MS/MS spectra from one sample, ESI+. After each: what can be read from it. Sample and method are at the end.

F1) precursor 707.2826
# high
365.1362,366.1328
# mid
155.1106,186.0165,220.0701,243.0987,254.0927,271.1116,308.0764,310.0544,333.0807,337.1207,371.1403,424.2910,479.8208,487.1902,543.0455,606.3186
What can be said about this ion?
Composition C40H44NaO10+; not identified further. This ion alone may not settle the call. RT = 1.3 min

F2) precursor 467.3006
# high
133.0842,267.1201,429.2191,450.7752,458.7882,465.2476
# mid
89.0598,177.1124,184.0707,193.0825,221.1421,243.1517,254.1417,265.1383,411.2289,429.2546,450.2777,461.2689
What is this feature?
Fragments with one fitting formula: 89.0598 C4H9O2+. Commonly read as 89.0598 (polyethylene glycol unit), though other structures fit. Formula: undetermined. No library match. RT = 3.5 min

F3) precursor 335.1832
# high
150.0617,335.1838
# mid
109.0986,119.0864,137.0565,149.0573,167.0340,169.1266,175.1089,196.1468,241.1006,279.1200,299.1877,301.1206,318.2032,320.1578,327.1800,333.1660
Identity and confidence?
Losses from the precursor: C4H8 to 279.1200. Formula: undetermined. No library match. RT = 3.5 min

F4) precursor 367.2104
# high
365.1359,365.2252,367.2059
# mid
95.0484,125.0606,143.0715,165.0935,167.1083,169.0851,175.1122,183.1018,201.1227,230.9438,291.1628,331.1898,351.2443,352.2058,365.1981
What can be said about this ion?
Formula: undetermined. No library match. RT = 4.4 min

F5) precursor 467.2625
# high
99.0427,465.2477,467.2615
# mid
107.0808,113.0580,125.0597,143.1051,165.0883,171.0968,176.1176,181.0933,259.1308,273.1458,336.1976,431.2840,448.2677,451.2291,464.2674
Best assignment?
Losses from the precursor: HCl to 431.2840. Fragments with one fitting formula: 125.0597 C7H9O2+, 107.0808 C3H11N2O2+. Formula: undetermined. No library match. RT = 4.4 min

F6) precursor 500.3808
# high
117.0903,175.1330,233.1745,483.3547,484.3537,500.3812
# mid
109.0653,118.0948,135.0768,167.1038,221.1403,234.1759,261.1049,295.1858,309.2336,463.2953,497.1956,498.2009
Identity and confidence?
Candidate ion formulas, none certain: C28H51N3NaO3+ (58% of fragment height). If right, neutral C28H51N3O3, [M+Na]+. Assuming C28H51N3NaO3+: fragment formulas: 483.3547 C28H48N2NaO3+, 175.1330 C9H19O3+, 167.1038 C8H16NaO2+, 117.0903 C6H13O2+, 109.0653 C7H9O+. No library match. RT = 4.5 min

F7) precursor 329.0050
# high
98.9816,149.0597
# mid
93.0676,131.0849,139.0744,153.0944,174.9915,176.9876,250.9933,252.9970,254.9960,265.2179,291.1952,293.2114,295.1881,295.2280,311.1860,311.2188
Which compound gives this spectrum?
Formula: undetermined. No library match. RT = 5.0 min

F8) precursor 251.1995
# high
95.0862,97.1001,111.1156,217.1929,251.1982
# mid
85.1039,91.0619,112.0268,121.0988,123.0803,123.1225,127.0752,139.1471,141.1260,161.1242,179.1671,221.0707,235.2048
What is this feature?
Tentative composition C16H27O2+. This scan alone may not settle the call. RT = 5.9 min

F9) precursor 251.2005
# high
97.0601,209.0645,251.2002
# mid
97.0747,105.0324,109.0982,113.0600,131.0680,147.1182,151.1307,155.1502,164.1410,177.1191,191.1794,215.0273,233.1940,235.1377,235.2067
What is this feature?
Tentative composition C16H27O2+. This scan alone may not settle the call. Much of the strong signal is not assigned to this ion. RT = 6.3 min

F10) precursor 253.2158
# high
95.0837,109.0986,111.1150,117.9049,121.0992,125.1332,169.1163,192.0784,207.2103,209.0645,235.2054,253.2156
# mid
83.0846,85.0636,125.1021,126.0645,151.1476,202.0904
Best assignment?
Composition C16H29O2+; not identified further. Much of the strong signal is not assigned to this ion. RT = 6.3 min

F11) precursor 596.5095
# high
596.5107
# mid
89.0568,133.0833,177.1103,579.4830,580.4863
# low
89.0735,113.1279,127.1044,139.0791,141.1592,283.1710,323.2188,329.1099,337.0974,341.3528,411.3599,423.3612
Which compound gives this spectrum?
Tentative composition C32H70NO8+. RT = 8.7 min

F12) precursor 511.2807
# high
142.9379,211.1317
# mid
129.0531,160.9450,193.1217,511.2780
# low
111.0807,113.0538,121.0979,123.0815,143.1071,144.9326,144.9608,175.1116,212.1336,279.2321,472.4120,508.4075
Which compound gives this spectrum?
Fragments with one fitting formula: 111.0807 C7H11O+. Formula: undetermined. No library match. RT = 8.9 min

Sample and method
Species: Homo sapiens
Instrument: maXis
Preparation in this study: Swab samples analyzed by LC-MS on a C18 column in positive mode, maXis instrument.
Material: skin swab, chest
Method: C18 column, positive mode, maXis
Project: Surferbiome London
Repository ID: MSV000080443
